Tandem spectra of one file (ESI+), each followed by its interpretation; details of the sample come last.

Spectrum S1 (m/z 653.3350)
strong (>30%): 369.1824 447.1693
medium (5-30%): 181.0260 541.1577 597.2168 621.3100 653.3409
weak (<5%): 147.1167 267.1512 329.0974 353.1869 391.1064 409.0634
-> Tentative formulas, best first: C34H55O8P2+ (score 0.08, explains 83%). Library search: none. tR 9.7 min.

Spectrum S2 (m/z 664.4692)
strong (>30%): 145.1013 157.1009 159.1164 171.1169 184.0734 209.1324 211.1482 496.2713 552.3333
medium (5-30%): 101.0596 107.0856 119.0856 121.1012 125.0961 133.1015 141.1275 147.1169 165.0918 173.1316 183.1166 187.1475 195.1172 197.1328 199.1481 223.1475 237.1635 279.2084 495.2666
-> Low-mass fragments fit 173.1316 C13H17+, 171.1169 C13H15+, 159.1164 C12H15+, 157.1009 C12H13+, 147.1169 C11H15+, 145.1013 C11H13+, 141.1275 C9H17O+, 133.1015 C10H13+, 125.0961 C8H13O+, 121.1012 C9H13+, 119.0856 C9H11+, 107.0856 C8H11+, 101.0596 C5H9O2+. No formula scored well. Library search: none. tR 10.5 min.

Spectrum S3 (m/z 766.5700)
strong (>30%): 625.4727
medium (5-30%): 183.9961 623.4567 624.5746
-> Tentative composition C44H81NO7P+. This scan alone may not settle the call. Much of the strong signal is not assigned to this ion. tR 18.7 min.

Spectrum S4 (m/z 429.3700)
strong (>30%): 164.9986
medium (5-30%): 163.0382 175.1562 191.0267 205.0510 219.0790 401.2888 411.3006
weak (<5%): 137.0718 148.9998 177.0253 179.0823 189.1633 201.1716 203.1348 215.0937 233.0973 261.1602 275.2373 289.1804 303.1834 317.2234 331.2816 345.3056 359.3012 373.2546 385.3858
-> Ion formula C29H49O2+; adduct and structure open. This scan alone may not settle the call. Much of the strong signal is not assigned to this ion. tR 19.7 min.

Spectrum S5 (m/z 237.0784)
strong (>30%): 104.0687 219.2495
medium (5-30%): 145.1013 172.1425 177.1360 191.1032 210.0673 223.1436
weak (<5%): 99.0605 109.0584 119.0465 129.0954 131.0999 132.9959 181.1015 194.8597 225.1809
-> Neutral losses: HCN to 210.0673. Low-mass fragments fit 145.1013 C11H13+. No formula scored well. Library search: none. tR 21.6 min.

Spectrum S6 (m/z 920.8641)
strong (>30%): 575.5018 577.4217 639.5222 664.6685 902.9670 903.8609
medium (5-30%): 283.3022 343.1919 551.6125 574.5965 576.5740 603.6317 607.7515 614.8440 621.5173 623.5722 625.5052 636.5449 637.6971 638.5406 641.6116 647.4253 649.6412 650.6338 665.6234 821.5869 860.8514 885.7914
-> Tentative composition C58H114NO6+. This scan alone may not settle the call. Much of the strong signal is not assigned to this ion. tR 28.1 min.

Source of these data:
Source: Homo sapiens
MS platform: LTQ Velos ETD
Clinical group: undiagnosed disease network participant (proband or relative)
Method: LC-MS/MS lipidomics, positive mode
Material: blood plasma
Dataset: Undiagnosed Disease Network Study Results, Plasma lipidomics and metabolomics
